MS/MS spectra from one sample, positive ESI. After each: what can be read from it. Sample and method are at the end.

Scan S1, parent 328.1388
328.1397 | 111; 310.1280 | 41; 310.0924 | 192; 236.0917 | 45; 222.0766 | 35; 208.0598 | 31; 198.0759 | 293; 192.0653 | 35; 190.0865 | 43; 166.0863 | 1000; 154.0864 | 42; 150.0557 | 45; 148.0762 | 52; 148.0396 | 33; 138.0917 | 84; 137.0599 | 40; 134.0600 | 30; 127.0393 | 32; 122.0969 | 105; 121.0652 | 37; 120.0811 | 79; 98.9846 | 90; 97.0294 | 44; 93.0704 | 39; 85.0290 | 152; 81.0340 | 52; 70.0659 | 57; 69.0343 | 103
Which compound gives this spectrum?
C15H22NO7+; most likely C15H21NO7 as [M+H]+. No structure assigned. Collision energy 27.5.
Possible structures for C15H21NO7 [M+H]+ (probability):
CCOC(=O)c1ccc(NC2OC(CO)C(O)C(O)C2O)cc1 (0.08)
O=c1cc(OC2OC(CO)C(O)C(O)C2O)[nH]c2c1CCCC2 (0.05)
O=c1[nH]c(OC2OC(CO)C(O)C(O)C2O)cc2c1CCCC2 (0.03)
O=c1cc2c(c(OC3OC(CO)C(O)C(O)C3O)[nH]1)CCCC2 (0.03)
not listed (0.81)
Peak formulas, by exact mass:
69.0343 = C4H5O+
70.0659 = C4H8N+
81.0340 = C5H5O+
85.0290 = C4H5O2+
97.0294 = C5H5O2+
120.0811 = C8H10N+
122.0969 = C8H12N+
137.0599 = C8H9O2+
138.0917 = C8H12NO+
148.0762 = C9H10NO+
150.0557 = C8H8NO2+
154.0864 = C8H12NO2+
166.0863 = C9H12NO2+
190.0865 = C11H12NO2+
198.0759 = C9H12NO4+
236.0917 = C12H14NO4+ (C3H8O3 lost)
328.1397 = C15H22NO7+ precursor

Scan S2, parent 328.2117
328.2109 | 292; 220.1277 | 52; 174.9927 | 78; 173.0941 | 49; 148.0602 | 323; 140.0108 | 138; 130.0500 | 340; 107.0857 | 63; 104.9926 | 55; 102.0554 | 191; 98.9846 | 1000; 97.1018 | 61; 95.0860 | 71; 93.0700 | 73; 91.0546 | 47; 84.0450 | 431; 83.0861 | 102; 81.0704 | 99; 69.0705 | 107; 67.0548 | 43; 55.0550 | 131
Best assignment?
The ion is C17H30NO5+. Likely class: Carboxylic acids and derivatives. Collision energy 27.5.
Peak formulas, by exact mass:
55.0550 = C4H7+
67.0548 = C5H7+
69.0705 = C5H9+
81.0704 = C6H9+
83.0861 = C6H11+
84.0450 = C4H6NO+
91.0546 = C7H7+
93.0700 = C7H9+
95.0860 = C7H11+
97.1018 = C7H13+
102.0554 = C4H8NO2+
107.0857 = C8H11+
130.0500 = C5H8NO3+
140.0108 = C6H4O4+•
148.0602 = C5H10NO4+
328.2109 = C17H30NO5+ precursor

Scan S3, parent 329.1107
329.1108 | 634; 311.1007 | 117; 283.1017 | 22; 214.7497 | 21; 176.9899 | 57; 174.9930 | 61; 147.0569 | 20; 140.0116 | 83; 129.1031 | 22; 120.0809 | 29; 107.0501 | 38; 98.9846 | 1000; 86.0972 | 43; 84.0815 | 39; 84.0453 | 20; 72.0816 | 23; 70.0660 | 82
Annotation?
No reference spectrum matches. Ranked ion formulas (unconfirmed): C10H22N2O8P+ (score 0.09, explains 59%). Mass differences fit H2O to 311.1007. Collision energy 27.5.

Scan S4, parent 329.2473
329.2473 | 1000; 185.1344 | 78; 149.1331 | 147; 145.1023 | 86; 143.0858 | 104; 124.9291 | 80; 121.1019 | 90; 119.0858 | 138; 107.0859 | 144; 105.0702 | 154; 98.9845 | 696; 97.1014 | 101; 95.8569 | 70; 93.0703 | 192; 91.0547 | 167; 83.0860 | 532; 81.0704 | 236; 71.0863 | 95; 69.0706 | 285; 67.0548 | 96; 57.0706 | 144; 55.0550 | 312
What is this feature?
The ion is C22H33O2+. Collision energy 27.5.
Possible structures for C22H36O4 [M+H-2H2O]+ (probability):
CCCCC(C)CC(O)C=CC1C(O)CC2OC(=O)C=CCCCCC21 (0.19)
not listed (0.81)
Peak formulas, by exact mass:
55.0550 = C4H7+
57.0706 = C4H9+
67.0548 = C5H7+
69.0706 = C5H9+
71.0863 = C5H11+
81.0704 = C6H9+
83.0860 = C6H11+
91.0547 = C7H7+
93.0703 = C7H9+
97.1014 = C7H13+
105.0702 = C8H9+
107.0859 = C8H11+
119.0858 = C9H11+
121.1019 = C9H13+
143.0858 = C11H11+
145.1023 = C11H13+
149.1331 = C11H17+
329.2473 = C22H33O2+ precursor

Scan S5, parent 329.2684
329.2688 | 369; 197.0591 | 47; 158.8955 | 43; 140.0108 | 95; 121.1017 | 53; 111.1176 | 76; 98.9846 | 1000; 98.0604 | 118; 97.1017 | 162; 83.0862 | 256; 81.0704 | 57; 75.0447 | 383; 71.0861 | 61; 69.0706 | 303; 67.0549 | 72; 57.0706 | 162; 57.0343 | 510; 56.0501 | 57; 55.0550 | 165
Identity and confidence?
The ion is C19H37O4+. Collision energy 27.5.
Peak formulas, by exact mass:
55.0550 = C4H7+
57.0343 = C3H5O+
57.0706 = C4H9+
67.0549 = C5H7+
69.0706 = C5H9+
71.0861 = C5H11+
75.0447 = C3H7O2+
81.0704 = C6H9+
83.0862 = C6H11+
97.1017 = C7H13+
111.1176 = C8H15+
121.1017 = C9H13+
329.2688 = C19H37O4+ precursor

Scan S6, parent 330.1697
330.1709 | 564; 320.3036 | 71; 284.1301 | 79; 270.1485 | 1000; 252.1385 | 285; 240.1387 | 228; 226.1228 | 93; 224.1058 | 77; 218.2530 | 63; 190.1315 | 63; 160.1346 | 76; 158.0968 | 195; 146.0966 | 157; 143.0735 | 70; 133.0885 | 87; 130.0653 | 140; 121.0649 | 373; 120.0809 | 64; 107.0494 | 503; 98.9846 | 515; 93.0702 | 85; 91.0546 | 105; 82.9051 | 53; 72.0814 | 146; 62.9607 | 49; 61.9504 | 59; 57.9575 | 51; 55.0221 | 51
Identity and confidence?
C19H24NO4+; most likely C19H23NO4 as [M+H]+. No structure assigned. Collision energy 27.5.
Peak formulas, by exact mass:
72.0814 = C4H10N+
91.0546 = C7H7+
93.0702 = C7H9+
107.0494 = C7H7O+
120.0809 = C8H10N+
121.0649 = C8H9O+
130.0653 = C9H8N+
146.0966 = C10H12N+
158.0968 = C11H12N+
160.1346 = C8H18NO2+
226.1228 = C15H16NO+
240.1387 = C16H18NO+ (C3H6O3 lost)
252.1385 = C17H18NO+ (C2H6O3 lost)
330.1709 = C19H24NO4+ precursor

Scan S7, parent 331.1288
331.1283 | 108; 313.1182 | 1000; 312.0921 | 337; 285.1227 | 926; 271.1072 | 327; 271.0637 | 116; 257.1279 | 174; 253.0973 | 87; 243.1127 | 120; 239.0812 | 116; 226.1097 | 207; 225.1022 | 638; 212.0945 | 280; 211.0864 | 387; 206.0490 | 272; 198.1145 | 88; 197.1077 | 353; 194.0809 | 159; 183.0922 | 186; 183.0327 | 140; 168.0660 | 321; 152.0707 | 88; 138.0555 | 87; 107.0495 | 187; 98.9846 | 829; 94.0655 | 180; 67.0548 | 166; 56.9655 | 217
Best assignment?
Best ion formula, uncertain: C17H19N2O5+. Collision energy 27.5.
Peak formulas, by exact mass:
67.0548 = C5H7+
94.0655 = C6H8N+
107.0495 = C7H7O+
138.0555 = C7H8NO2+
152.0707 = C8H10NO2+
168.0660 = C8H10NO3+
183.0922 = C12H11N2+
194.0809 = C10H12NO3+
197.1077 = C13H13N2+
211.0864 = C13H11N2O+
212.0945 = C13H12N2O+•
225.1022 = C14H13N2O+
226.1097 = C14H14N2O+•
239.0812 = C14H11N2O2+ (C3H8O3 lost)
243.1127 = C14H15N2O2+ (C3H4O3 lost)
253.0973 = C15H13N2O2+ (C2H6O3 lost)
313.1182 = C17H17N2O4+ (H2O lost)
331.1283 = C17H19N2O5+ precursor

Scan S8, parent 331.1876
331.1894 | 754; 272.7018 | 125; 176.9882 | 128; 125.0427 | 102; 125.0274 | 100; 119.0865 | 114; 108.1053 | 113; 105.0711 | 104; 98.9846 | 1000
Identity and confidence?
Best ion formula, uncertain: C18H28NaO4+. Collision energy 27.5.
Peak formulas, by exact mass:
105.0711 = C8H9+
119.0865 = C9H11+
331.1894 = C18H28NaO4+ precursor

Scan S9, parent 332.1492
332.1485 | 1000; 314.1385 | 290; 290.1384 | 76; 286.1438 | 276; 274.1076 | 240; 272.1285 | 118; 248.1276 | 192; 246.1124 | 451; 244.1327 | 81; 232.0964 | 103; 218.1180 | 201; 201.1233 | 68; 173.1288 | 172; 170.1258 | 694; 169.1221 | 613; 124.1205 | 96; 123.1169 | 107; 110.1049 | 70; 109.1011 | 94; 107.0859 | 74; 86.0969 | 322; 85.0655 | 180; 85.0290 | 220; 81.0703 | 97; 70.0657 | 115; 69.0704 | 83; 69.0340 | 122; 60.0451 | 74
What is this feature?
C18H22NO5+; most likely C18H21NO5 as [M+H]+. No structure assigned. Collision energy 27.5.
Peak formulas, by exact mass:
60.0451 = C2H6NO+
69.0340 = C4H5O+
69.0704 = C5H9+
70.0657 = C4H8N+
81.0703 = C6H9+
85.0290 = C4H5O2+
85.0655 = C5H9O+
86.0969 = C5H12N+
107.0859 = C8H11+
109.1011 = C8H13+
123.1169 = C9H15+
169.1221 = C10H17O2+
218.1180 = C13H16NO2+
246.1124 = C14H16NO3+ (C4H6O2 lost)
272.1285 = C16H18NO3+ (C2H4O2 lost)
274.1076 = C15H16NO4+ (C3H6O lost)
286.1438 = C17H20NO3+ (CH2O2 lost)
314.1385 = C18H20NO4+ (H2O lost)
332.1485 = C18H22NO5+ precursor

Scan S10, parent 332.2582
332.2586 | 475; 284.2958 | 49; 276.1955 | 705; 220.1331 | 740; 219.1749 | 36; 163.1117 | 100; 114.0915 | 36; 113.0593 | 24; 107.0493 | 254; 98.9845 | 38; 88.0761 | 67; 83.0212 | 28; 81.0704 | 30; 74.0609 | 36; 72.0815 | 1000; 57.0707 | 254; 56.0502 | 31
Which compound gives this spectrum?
C21H34NO2+; most likely C21H33NO2 as [M+H]+. No structure assigned. Collision energy 27.5.
Possible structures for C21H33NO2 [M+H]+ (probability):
CC(C)(C)c1cc(CCC(=O)N2CCCC2)cc(C(C)(C)C)c1O (0.12)
not listed (0.88)
Peak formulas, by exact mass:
57.0707 = C4H9+
72.0815 = C4H10N+
88.0761 = C4H10NO+
107.0493 = C7H7O+
163.1117 = C11H15O+
220.1331 = C13H18NO2+
332.2586 = C21H34NO2+ precursor

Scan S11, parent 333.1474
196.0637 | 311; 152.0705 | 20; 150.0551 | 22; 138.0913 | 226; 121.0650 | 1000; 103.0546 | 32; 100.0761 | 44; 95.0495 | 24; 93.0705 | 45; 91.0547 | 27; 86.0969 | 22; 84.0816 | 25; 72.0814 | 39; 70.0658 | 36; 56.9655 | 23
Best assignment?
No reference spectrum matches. Ranked ion formulas (unconfirmed): C14H25N2O5S+ (score 0.35, explains 88%); C17H22ClN4O+ (score 0.14, explains 82%). Small ions: 138.0913 C8H12NO+, 121.0650 C8H9O+. Collision energy 27.5.

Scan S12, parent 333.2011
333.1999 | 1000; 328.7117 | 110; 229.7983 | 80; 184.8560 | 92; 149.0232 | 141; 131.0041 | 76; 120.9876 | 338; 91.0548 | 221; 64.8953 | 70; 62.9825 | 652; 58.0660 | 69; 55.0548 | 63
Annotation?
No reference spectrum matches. No formula scored well. Small ions: 91.0548 C7H7+, 55.0548 C4H7+. Collision energy 27.5.

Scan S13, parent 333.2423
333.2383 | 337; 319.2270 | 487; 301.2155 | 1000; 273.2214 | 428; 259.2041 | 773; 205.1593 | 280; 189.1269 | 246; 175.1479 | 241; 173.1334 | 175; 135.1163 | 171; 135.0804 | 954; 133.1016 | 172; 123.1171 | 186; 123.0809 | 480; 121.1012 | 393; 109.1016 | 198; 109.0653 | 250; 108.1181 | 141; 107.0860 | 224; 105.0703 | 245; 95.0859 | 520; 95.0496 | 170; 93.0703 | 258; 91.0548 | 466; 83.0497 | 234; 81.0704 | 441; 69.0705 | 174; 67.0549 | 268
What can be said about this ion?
The ion is C21H33O3+. Likely class: Prenol lipids. Collision energy 27.5.
Peak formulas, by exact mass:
67.0549 = C5H7+
69.0705 = C5H9+
81.0704 = C6H9+
83.0497 = C5H7O+
91.0548 = C7H7+
93.0703 = C7H9+
95.0496 = C6H7O+
95.0859 = C7H11+
105.0703 = C8H9+
107.0860 = C8H11+
109.0653 = C7H9O+
109.1016 = C8H13+
121.1012 = C9H13+
123.0809 = C8H11O+
123.1171 = C9H15+
133.1016 = C10H13+
135.0804 = C9H11O+
135.1163 = C10H15+
173.1334 = C13H17+
175.1479 = C13H19+
189.1269 = C13H17O+
205.1593 = C14H21O+
273.2214 = C19H29O+ (C2H4O2 lost)
319.2270 = C20H31O3+ (CH2 lost)

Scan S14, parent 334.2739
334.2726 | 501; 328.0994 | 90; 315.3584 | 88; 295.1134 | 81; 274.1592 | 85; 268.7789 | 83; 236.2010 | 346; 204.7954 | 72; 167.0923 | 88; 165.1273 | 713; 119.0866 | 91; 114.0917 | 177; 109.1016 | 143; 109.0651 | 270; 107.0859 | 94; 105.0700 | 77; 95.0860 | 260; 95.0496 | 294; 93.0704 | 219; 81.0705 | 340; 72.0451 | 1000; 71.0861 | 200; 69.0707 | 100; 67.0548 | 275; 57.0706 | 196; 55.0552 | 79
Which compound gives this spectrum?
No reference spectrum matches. Ranked ion formulas (unconfirmed): C21H36NO2+ (score 0.90, explains 76%). If right, neutral C21H35NO2, [M+H]+. Under C21H36NO2+: assigned ions: 236.2010 C15H26NO+, 165.1273 C11H17O+, 119.0866 C9H11+, 114.0917 C6H12NO+, 109.1016 C8H13+, 109.0651 C7H9O+, 107.0859 C8H11+, 105.0700 C8H9+, 95.0860 C7H11+, 95.0496 C6H7O+, 93.0704 C7H9+, 81.0705 C6H9+, 72.0451 C3H6NO+, 71.0861 C5H11+, 69.0707 C5H9+, 67.0548 C5H7+, 57.0706 C4H9+, 55.0552 C4H7+. Collision energy 27.5.

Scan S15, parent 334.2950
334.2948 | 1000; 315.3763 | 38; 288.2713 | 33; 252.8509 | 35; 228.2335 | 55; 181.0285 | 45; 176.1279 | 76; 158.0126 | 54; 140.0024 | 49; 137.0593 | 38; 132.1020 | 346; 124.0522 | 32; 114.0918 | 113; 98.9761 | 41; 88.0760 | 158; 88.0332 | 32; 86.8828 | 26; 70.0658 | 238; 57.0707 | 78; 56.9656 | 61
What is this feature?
C18H40NO4+; most likely C18H40NO4 as [M]+. No structure assigned. Collision energy 27.5.
Possible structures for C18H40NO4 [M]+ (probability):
CCCCCCCCCC[N+](CCO)(CCO)CCOCCO (in silico) (0.18)
not listed (0.82)
Peak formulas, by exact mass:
57.0707 = C4H9+
70.0658 = C4H8N+
88.0760 = C4H10NO+
114.0918 = C6H12NO+
132.1020 = C6H14NO2+
176.1279 = C8H18NO3+
228.2335 = C14H30NO+
334.2948 = C18H40NO4+ precursor

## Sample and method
Species named by the depositors: Marchantia polymorpha
Mass spectrometer: Q Exactive
Study: Reference metabolome of Marchantia polymorpha, several tissues, redundant spectra removed
